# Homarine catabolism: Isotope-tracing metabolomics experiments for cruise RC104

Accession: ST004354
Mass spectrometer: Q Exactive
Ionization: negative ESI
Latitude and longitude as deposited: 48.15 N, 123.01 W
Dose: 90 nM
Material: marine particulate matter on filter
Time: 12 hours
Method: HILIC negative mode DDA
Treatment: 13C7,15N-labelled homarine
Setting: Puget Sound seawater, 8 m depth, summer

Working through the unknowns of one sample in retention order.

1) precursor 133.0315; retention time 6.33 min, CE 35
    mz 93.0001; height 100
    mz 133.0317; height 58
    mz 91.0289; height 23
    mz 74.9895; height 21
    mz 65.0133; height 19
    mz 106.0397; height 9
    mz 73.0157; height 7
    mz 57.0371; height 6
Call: Unknown.

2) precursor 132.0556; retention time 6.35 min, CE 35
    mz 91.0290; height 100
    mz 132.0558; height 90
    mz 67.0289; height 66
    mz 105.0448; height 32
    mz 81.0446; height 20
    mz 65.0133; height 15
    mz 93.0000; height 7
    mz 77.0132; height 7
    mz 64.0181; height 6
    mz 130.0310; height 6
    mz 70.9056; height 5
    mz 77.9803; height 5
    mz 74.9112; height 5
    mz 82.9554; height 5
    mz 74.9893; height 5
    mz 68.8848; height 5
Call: Precursor loses HCN to 105.0448. Fragments with one fitting formula: 105.0448 C6H5N2-, 91.0290 C5H3N2-, 64.0181 C4H2N-.

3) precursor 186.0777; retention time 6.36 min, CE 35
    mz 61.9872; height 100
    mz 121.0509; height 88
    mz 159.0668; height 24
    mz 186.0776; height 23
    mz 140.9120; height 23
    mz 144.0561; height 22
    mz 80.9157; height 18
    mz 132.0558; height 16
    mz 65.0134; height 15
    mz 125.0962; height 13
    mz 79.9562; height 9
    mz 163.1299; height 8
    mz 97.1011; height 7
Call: Best ion formula, uncertain: C9H8N5-.
Fragment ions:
  65.0134 = C3HN2-
  121.0509 = C5H5N4- (loss of C4H3N)
  132.0558 = C7H6N3- (loss of C2H2N2)
  144.0561 = C8H6N3- (loss of CH2N2)
  159.0668 = C8H7N4- (loss of HCN)
  186.0776 = C9H8N5- precursor

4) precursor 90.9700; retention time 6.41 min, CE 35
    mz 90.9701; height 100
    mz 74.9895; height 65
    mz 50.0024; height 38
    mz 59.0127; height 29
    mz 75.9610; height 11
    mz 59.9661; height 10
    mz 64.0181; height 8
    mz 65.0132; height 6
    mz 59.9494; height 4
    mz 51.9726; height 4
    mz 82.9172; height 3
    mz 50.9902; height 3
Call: Unknown. The spectrum may be mixed.

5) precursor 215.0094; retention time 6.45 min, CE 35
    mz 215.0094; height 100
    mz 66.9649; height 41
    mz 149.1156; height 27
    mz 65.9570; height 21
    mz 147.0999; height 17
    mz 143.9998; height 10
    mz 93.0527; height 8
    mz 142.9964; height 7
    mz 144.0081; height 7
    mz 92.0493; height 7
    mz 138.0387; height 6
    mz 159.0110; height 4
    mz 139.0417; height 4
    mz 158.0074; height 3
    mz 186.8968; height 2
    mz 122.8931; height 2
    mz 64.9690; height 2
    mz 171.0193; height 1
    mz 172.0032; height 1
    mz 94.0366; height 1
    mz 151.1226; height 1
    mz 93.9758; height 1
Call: Unknown. The spectrum may be mixed.

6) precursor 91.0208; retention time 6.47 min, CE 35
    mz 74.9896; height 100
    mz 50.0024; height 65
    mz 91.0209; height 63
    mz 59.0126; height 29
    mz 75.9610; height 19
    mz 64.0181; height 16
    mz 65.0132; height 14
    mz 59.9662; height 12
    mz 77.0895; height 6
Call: No annotation. The spectrum may be mixed.

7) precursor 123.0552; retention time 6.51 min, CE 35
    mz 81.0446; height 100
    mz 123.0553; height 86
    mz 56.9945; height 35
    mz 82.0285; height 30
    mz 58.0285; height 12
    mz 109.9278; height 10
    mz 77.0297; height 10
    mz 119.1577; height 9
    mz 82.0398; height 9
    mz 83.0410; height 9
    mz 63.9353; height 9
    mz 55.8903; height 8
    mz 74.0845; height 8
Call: Precursor loses C2H2O to 81.0446. Fragments with one fitting formula: 82.0398 C3H4N3-, 82.0285 C4H4NO-, 81.0446 C4H5N2-.

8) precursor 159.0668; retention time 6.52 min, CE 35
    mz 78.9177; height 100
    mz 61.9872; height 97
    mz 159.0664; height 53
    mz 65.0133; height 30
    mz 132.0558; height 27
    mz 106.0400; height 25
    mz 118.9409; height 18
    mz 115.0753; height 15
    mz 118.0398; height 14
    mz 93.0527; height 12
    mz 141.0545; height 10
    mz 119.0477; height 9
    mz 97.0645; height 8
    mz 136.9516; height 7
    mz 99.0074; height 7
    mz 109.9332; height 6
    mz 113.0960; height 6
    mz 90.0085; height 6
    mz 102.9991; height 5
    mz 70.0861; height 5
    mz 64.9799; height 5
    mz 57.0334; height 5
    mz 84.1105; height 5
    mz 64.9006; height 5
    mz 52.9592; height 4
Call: Best ion formula, uncertain: C8H7N4-. A better scan would help confirm this.

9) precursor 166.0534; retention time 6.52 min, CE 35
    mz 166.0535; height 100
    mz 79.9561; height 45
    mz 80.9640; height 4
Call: Likely inorganic or metal-containing ion. A better scan would help confirm this.

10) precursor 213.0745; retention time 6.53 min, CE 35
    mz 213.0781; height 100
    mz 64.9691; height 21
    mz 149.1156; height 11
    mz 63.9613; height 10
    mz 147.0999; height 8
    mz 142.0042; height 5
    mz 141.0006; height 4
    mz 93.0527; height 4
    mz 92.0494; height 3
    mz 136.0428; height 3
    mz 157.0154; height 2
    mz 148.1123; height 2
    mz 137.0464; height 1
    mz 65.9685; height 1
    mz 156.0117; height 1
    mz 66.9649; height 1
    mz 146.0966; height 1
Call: Fragments with one fitting formula: 92.0494 C6H6N-. The spectrum may be mixed.

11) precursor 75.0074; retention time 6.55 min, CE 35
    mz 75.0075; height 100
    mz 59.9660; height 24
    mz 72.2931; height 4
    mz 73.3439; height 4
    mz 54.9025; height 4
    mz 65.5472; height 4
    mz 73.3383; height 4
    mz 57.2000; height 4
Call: Likely inorganic or metal-containing ion. A better scan would help confirm this.

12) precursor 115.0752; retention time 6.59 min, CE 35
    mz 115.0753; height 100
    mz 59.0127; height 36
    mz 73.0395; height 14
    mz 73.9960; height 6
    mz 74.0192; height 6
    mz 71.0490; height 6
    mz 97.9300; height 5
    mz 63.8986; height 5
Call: Precursor loses C4H8 to 59.0127. Fragments with one fitting formula: 73.0395 C2H5N2O-, 59.0127 C2H3O2-.

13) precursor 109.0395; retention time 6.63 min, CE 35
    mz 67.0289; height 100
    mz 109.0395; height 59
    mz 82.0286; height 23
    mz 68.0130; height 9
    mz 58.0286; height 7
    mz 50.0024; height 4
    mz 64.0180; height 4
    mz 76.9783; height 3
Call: Precursor loses HCN to 82.0286, C2H2O to 67.0289. Fragments with one fitting formula: 82.0286 C4H4NO-, 68.0130 C3H2NO-, 67.0289 C3H3N2-.

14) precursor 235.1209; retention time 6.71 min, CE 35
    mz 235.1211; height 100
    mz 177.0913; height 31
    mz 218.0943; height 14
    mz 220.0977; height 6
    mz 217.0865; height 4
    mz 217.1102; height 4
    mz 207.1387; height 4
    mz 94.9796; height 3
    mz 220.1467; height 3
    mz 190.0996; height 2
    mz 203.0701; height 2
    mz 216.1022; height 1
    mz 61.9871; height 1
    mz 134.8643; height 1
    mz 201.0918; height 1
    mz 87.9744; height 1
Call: Tentative formulas, best first: C10H20ClN2O2- (score 0.24, explains 52%).

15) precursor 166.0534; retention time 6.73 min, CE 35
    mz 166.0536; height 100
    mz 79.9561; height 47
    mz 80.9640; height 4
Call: Likely inorganic or metal-containing ion. A better scan would help confirm this.

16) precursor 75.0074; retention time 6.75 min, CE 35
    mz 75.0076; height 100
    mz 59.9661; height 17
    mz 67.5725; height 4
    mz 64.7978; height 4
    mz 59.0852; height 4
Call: Likely inorganic or metal-containing ion. A better scan would help confirm this.
